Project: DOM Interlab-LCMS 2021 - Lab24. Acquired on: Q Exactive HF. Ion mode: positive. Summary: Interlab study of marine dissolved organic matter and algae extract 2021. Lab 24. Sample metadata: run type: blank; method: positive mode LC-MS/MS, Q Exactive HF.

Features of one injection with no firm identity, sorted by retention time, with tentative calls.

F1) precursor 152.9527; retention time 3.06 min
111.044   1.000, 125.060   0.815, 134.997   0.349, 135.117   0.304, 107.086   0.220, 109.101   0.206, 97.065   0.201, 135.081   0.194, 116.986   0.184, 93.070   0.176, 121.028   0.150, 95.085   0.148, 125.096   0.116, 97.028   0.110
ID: Formula: undetermined. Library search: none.

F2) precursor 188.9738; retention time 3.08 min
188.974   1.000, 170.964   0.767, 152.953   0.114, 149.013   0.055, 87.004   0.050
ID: Likely inorganic or metal-containing ion. Confidence 0.80.

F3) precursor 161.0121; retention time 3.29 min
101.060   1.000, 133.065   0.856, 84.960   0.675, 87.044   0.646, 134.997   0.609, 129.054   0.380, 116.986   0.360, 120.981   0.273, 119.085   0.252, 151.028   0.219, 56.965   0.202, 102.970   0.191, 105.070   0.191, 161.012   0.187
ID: Reads as calcium adduct ion (CaC4H9O4+). Confidence 0.56.

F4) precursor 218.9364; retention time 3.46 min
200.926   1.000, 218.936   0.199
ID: Likely inorganic or metal-containing ion. Confidence 0.65.

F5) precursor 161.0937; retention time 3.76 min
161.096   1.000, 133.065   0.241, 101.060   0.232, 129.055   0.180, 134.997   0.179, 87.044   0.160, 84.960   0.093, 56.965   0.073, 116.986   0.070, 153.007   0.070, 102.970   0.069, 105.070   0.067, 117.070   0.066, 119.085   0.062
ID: Likely formula C11H12O ([M+H]+, ion C11H13O+).

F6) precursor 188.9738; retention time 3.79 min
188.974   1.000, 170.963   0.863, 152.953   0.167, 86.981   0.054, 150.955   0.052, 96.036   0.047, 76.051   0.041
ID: Likely inorganic or metal-containing ion. Confidence 0.65.

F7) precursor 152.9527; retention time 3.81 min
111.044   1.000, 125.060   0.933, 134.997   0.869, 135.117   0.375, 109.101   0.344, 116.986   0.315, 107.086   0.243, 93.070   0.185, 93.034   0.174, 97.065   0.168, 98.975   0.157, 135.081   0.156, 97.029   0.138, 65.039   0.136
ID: Formula: undetermined. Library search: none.

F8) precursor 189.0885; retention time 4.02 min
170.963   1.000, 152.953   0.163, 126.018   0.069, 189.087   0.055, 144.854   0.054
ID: Tentative composition C10H14NaO2+. Another ion of the same compound would help confirm this.

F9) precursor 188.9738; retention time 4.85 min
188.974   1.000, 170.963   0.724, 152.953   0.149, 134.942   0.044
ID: Likely inorganic or metal-containing ion. Confidence 0.80.

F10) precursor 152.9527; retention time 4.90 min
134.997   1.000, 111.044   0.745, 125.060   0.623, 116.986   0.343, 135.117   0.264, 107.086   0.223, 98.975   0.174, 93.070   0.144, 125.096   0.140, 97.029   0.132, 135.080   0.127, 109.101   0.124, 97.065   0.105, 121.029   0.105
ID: Formula: undetermined. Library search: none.

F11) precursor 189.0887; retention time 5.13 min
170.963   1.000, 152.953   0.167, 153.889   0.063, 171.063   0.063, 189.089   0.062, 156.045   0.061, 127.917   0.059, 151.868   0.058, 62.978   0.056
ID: Tentative composition C10H14NaO2+. Another ion of the same compound would help confirm this.

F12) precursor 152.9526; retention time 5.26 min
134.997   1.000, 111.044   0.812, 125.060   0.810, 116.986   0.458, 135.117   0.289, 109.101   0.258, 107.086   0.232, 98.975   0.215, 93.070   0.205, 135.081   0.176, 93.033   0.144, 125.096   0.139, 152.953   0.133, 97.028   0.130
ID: Formula: undetermined. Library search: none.

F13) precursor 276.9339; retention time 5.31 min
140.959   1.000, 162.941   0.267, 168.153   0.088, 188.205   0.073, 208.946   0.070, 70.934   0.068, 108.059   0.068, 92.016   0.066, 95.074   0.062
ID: Likely inorganic or metal-containing ion. Confidence 0.80.

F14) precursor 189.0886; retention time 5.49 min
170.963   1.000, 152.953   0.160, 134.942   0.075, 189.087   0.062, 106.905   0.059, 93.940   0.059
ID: Tentative composition C10H14NaO2+. Another ion of the same compound would help confirm this.

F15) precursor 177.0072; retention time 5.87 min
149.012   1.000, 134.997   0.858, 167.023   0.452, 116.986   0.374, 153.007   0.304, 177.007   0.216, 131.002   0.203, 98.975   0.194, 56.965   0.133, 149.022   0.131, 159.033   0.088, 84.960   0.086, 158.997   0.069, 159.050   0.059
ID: Reads as calcium adduct ion (CaC4H9O5+). Confidence 0.89.

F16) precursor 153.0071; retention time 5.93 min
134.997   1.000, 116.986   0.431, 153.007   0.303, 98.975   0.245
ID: Reads as calcium adduct ion (CaC2H9O5+). Confidence 0.60.

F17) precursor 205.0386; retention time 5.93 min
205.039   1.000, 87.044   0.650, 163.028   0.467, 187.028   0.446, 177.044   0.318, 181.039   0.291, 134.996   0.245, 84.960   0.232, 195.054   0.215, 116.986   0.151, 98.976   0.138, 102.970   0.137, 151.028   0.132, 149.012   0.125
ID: Reads as calcium adduct ion (CaC6H13O5+). Confidence 0.62.

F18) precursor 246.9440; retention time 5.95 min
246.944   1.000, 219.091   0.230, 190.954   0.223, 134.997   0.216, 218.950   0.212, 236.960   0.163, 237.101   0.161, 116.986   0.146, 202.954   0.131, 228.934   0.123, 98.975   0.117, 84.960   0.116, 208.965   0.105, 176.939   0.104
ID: Precursor loses H2O to 228.934, CO to 218.950, CO2 to 202.954. Formula: undetermined. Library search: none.

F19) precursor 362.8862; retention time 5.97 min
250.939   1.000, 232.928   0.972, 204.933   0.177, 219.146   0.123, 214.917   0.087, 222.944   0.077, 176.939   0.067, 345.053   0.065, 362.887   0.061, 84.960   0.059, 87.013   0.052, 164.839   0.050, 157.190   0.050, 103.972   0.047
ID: Likely inorganic or metal-containing ion. Confidence 0.80.

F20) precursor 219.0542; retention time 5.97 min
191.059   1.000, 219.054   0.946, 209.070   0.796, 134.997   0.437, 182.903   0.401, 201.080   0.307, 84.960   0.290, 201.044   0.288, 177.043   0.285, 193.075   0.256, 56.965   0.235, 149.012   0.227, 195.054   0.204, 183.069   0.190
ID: Precursor loses H2O to 201.044, CO to 191.059, C2H2O to 177.043. Formula: undetermined. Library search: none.

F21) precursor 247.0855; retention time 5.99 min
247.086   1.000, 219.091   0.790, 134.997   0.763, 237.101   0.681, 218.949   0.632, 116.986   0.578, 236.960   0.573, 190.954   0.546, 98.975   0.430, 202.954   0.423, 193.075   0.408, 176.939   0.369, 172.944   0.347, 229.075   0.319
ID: Precursor loses H2O to 229.075, CO to 219.091. Formula: undetermined. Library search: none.

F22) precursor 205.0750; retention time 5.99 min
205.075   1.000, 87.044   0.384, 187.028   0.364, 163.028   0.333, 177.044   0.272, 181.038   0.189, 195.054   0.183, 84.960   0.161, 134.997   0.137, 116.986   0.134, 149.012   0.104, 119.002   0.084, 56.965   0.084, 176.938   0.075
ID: Likely metal adduct ion. Confidence 0.59.

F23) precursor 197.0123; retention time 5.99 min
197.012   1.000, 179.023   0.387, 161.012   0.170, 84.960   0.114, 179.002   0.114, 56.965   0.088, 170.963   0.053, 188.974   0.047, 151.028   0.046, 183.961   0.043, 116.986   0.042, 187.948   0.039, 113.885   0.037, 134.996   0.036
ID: Reads as calcium adduct ion (CaC4H12NO3Cl+). Confidence 0.70.

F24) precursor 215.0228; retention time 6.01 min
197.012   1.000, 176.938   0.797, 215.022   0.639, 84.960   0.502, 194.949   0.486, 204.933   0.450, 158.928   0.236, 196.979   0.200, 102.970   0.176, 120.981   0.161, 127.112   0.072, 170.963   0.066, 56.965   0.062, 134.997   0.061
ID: Likely inorganic or metal-containing ion. Confidence 0.65.

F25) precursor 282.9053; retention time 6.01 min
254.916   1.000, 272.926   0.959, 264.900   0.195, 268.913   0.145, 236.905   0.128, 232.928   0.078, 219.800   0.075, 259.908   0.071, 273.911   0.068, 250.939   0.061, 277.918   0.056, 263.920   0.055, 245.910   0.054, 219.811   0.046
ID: Likely inorganic or metal-containing ion. Confidence 0.80.

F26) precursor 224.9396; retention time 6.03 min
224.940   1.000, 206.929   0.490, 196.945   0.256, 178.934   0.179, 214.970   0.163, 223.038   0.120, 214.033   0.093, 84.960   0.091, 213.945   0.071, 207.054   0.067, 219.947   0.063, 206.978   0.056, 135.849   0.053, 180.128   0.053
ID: Likely inorganic or metal-containing ion. Confidence 0.65.

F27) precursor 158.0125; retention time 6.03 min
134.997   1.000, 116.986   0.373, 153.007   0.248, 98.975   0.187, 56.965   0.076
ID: Reads as calcium adduct ion (CaC4H8NO3+). Confidence 0.91.

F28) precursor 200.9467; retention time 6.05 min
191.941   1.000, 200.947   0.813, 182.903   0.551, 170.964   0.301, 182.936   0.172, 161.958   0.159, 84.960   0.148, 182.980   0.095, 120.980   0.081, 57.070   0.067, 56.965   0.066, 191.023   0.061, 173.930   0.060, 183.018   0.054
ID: Likely inorganic or metal-containing ion. Confidence 0.65.

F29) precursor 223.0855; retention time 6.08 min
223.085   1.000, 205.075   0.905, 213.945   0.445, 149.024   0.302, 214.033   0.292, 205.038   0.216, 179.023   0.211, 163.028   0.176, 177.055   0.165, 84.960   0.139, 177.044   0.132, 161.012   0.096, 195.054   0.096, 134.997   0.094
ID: Precursor loses H2O to 205.075, C2H4 to 195.054, C2H6O to 177.044. Formula: undetermined. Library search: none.
